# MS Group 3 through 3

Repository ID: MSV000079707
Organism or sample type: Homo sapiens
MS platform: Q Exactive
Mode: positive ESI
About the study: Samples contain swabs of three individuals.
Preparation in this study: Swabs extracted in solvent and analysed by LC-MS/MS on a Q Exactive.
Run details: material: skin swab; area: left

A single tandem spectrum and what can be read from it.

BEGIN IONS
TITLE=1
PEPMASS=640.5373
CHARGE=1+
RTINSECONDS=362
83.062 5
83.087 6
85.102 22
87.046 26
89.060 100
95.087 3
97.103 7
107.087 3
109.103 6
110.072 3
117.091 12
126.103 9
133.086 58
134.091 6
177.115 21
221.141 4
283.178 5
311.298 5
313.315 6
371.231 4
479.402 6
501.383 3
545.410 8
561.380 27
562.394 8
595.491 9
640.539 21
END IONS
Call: The ion is C34H74NO9+. This scan alone may not settle the call.
Peak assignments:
- 640.539 = C34H74NO9+ precursor
- 117.091 = C6H13O2+
- 85.102 = C6H13+
